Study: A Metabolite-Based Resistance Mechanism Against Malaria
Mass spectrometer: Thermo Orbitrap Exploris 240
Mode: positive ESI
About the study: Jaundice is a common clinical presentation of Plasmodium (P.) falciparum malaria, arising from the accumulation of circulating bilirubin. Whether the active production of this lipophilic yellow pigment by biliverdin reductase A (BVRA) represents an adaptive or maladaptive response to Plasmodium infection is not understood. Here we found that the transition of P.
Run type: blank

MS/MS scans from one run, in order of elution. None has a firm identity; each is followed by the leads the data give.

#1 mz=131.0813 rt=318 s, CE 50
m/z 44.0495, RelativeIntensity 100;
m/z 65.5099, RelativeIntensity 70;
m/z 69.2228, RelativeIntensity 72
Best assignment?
Composition C5H11N2O2+; not identified further. Another ion of the same compound would help confirm this. The spectrum may be mixed.

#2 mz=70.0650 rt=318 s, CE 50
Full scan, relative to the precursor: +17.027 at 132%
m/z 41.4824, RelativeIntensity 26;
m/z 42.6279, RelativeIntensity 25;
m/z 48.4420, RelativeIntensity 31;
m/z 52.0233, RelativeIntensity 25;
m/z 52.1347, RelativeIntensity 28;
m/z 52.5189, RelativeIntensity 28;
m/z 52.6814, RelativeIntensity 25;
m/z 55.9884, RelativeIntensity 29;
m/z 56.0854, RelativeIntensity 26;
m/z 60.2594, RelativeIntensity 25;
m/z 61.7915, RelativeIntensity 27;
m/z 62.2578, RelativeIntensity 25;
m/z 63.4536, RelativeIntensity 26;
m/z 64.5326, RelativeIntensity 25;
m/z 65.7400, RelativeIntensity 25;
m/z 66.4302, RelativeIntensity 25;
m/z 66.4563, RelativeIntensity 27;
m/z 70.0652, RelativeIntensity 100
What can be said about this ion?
Composition C4H8N+; not identified further. Possibly formed in the source. Much of the strong signal is not assigned to this ion.

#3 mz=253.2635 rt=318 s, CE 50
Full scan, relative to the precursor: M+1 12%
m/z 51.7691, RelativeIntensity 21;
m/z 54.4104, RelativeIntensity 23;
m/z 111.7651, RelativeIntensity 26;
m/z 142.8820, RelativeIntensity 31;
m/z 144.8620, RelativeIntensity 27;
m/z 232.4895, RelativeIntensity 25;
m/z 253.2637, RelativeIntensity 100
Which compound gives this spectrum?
Best ion formula, uncertain: C16H33N2+. A better scan would help confirm this. Much of the strong signal is not assigned to this ion.

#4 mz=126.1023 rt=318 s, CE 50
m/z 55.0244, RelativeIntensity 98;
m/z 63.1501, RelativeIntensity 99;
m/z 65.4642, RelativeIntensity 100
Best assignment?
Best ion formula, uncertain: C6H12N3+. Another ion of the same compound would help confirm this. Much of the strong signal is not assigned to this ion. The spectrum may be mixed.

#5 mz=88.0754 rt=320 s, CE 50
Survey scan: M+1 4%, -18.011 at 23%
m/z 43.0179, RelativeIntensity 17, assignment C2H3O+ (C2H7N lost);
m/z 48.1988, RelativeIntensity 12;
m/z 48.3100, RelativeIntensity 12;
m/z 70.0652, RelativeIntensity 41, assignment C4H8N+ (H2O lost);
m/z 88.0757, RelativeIntensity 100, assignment C4H10NO+ (precursor)
Annotation?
Ion C4H10NO+, likely [M+H]+ of C4H9NO; structure open. Confidence 0.88.
Structure candidates for C4H9NO [M+H]+, most likely first: 0.24 Dimethylacetamide, CC(=O)N(C)C; 0.07 3-aminobutan-2-one, CC(=O)C(C)N; 0.04 pyrrolidin-3-ol, OC1CCNC1; 0.03 2-(1-Aziridinyl)ethanol, OCCN1CC1; 0.62 not listed

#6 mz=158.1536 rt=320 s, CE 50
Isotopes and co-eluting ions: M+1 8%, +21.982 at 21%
m/z 57.0700, RelativeIntensity 92, assignment C4H9+ (C5H11NO lost);
m/z 73.0776, RelativeIntensity 48;
m/z 86.9220, RelativeIntensity 45;
m/z 102.0917, RelativeIntensity 57, assignment C5H12NO+ (C4H8 lost);
m/z 158.1540, RelativeIntensity 100, assignment C9H20NO+ (precursor)
What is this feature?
Ion C9H20NO+, likely [M+H]+ of C9H19NO; structure open. Confidence 0.86.
Structure candidates for C9H19NO [M+H]+, most likely first: 0.28 N,N-dibutylformamide, CCCCN(C=O)CCCC; 0.72 not listed

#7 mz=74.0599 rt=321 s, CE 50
m/z 40.7270, RelativeIntensity 12;
m/z 42.2816, RelativeIntensity 15;
m/z 45.2670, RelativeIntensity 15;
m/z 46.0650, RelativeIntensity 100, assignment C2H8N+ (CO lost);
m/z 57.0698, RelativeIntensity 25;
m/z 71.1134, RelativeIntensity 15;
m/z 71.2589, RelativeIntensity 15;
m/z 74.0601, RelativeIntensity 27, assignment C3H8NO+ (precursor)
Identity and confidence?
Ion C3H8NO+, likely [M+H]+ of C3H7NO; structure open. Confidence 0.98. The spectrum may be mixed.
Structure candidates for C3H7NO [M+H]+, most likely first: 0.49 Dimethylformamide, CN(C)C=O; 0.11 N-Methylacetamide, CNC(C)=O; 0.40 not listed

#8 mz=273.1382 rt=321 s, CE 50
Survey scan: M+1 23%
m/z 51.1483, RelativeIntensity 29;
m/z 80.2215, RelativeIntensity 28;
m/z 167.0719, RelativeIntensity 67, assignment C12H9N+•;
m/z 180.0815, RelativeIntensity 100, assignment C13H10N+ (C6H7N lost);
m/z 273.1371, RelativeIntensity 42, assignment C19H17N2+ (precursor)
What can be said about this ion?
Composition C19H17N2+; not identified further. A better scan would help confirm this. Confidence 0.91.
Structure candidates for C19H16N2 [M+H]+, most likely first: 0.32 N=C1C=CC(=C(c2ccccc2)c2ccc(N)cc2)C=C1; 0.68 not listed

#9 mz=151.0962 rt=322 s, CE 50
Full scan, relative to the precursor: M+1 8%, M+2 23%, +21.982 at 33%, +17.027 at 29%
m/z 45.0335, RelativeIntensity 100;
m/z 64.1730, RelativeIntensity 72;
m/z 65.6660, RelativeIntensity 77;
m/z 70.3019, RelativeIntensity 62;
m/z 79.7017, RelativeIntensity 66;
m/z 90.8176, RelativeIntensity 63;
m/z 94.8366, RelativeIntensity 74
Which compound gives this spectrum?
Composition C6H15O4+; not identified further. A better scan would help confirm this. Much of the strong signal is not assigned to this ion.

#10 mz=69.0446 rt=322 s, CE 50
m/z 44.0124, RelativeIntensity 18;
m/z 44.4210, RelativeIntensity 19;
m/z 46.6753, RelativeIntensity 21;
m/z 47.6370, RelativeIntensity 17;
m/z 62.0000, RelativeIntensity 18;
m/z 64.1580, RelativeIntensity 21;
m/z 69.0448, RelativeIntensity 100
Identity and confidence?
Composition C3H5N2+; not identified further. Possibly formed in the source. Much of the strong signal is not assigned to this ion.

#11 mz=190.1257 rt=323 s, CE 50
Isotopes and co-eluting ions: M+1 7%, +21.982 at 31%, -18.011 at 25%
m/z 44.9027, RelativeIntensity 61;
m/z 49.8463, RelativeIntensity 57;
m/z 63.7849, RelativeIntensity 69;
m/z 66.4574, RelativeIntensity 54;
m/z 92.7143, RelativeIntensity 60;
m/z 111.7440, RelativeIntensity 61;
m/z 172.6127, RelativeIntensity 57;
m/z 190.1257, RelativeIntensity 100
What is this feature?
Best ion formula, uncertain: C9H20NOS+. A better scan would help confirm this. Much of the strong signal is not assigned to this ion.

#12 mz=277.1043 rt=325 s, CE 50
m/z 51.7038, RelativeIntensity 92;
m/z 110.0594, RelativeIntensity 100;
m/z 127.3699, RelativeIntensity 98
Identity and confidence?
Best ion formula, uncertain: C10H22KO6+. Another ion of the same compound would help confirm this. Much of the strong signal is not assigned to this ion.

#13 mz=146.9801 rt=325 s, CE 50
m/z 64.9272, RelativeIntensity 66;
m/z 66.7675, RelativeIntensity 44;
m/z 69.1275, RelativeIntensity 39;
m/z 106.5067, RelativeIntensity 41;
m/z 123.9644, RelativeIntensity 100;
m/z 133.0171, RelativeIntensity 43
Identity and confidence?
Likely inorganic or metal-containing ion. A better scan would help confirm this. Confidence 0.78.

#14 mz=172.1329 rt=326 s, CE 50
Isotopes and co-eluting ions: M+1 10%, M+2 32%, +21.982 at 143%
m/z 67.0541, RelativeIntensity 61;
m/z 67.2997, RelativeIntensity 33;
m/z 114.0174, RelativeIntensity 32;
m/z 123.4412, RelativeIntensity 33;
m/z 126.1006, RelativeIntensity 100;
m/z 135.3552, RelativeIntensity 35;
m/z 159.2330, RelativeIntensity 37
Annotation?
Composition C9H18NO2+; not identified further. Much of the strong signal is not assigned to this ion.

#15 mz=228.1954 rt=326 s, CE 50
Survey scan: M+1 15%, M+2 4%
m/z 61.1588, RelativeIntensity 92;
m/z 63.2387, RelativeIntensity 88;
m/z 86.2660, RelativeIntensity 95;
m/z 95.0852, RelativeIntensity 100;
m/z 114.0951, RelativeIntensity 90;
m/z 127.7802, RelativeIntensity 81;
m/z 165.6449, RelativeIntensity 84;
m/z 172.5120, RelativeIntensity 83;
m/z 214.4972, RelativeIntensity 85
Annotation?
Composition C13H26NO2+; not identified further. A better scan would help confirm this. Much of the strong signal is not assigned to this ion.
